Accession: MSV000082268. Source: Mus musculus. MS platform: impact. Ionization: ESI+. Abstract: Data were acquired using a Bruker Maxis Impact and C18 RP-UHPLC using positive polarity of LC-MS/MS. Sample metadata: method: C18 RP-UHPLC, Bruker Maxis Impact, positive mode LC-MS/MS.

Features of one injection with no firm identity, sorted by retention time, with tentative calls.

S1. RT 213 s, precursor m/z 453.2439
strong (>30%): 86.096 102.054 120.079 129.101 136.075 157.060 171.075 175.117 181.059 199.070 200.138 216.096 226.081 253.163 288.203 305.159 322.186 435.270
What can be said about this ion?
Fragments with one fitting formula: 86.096 C5H12N+. Formula: undetermined. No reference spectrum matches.

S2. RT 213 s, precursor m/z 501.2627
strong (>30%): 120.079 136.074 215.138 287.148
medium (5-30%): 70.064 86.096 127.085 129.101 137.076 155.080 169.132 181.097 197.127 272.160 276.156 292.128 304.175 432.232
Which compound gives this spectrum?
Fragments with one fitting formula: 86.096 C5H12N+, 70.064 C4H8N+. Formula: undetermined. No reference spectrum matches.

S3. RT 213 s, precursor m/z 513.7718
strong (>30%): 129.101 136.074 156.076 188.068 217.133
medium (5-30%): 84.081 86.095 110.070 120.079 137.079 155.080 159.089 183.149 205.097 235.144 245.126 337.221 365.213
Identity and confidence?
Fragments with one fitting formula: 84.081 C5H10N+. Formula: undetermined. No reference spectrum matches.

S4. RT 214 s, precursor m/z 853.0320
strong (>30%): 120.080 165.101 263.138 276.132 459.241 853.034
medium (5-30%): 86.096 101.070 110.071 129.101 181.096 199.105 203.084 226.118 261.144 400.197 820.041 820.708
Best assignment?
Fragments with one fitting formula: 101.070 C4H9N2O+, 86.096 C5H12N+. Formula: undetermined. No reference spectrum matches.

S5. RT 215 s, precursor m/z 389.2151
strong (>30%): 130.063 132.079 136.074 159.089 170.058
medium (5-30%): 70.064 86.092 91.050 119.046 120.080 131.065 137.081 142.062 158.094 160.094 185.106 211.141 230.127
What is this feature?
Fragments with one fitting formula: 70.064 C4H8N+. Formula: undetermined. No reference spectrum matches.

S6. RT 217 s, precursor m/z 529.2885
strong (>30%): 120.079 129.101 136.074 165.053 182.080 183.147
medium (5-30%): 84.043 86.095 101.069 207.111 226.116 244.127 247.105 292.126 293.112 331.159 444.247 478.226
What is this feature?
Fragments with one fitting formula: 86.095 C5H12N+. Formula: undetermined. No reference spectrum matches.

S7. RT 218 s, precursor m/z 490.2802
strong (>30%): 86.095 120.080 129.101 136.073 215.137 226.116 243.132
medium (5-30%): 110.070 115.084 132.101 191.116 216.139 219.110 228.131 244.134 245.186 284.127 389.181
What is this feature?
Formula: undetermined. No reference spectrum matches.

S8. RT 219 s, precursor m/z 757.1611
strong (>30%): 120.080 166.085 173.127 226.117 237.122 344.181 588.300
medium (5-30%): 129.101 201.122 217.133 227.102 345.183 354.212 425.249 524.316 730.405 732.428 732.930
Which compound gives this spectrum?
Formula: undetermined. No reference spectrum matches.

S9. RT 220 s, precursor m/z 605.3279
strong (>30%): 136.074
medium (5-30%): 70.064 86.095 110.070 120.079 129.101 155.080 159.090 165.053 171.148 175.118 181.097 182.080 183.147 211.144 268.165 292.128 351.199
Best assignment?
Fragments with one fitting formula: 70.064 C4H8N+. Formula: undetermined. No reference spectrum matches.

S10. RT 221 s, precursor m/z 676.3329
strong (>30%): 136.075 [C8H10NO+]
medium (5-30%): 84.044 [C4H6NO+] 86.096 [C5H12N+] 102.054 [C4H8NO2+] 120.080 129.102 165.053 182.081 [C9H12NO3+] 185.127 226.118 253.118 283.143 311.139 329.150 348.192 468.245 515.351 515.849
Which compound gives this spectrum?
Best ion formula, uncertain: C34H47N5NaO8+. Another ion of the same compound would help confirm this. (p = 0.60)

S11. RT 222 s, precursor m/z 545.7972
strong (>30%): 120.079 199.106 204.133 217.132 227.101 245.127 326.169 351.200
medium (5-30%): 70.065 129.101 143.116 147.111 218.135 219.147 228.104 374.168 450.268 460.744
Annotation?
Fragments with one fitting formula: 70.065 C4H8N+. Formula: undetermined. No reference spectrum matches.

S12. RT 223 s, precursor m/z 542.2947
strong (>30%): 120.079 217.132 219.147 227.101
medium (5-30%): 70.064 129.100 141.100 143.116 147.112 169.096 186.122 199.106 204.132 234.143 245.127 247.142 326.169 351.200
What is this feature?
Fragments with one fitting formula: 70.064 C4H8N+. Formula: undetermined. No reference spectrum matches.

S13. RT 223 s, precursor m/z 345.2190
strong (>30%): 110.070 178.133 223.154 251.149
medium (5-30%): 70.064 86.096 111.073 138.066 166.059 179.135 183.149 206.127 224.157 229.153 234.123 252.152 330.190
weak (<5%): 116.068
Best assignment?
Reads as magnesium adduct ion (MgC13H34N2O5Na+). (p = 0.51)

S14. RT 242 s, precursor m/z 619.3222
strong (>30%): 120.078 217.129 [C8H17N4O3+] 219.145 [C8H19N4O3+] 227.098 [C5H15N4O6+] 247.139 [C9H19N4O4+] 326.165 [C22H20N3+]
medium (5-30%): 141.098 169.093 199.103 [C4H15N4O5+] 204.130 220.148 245.123 [C9H17N4O4+] 248.142 351.196 [C23H27O3+] 374.164 450.263 460.738 473.230
Best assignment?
Best ion formula, uncertain: C33H43N6O6+. (p = 0.69)

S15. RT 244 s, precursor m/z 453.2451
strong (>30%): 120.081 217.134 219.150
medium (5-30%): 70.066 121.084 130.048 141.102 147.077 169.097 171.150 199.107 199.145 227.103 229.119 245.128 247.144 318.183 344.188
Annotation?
Fragments with one fitting formula: 171.150 C9H19N2O+, 70.066 C4H8N+. Formula: undetermined. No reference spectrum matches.
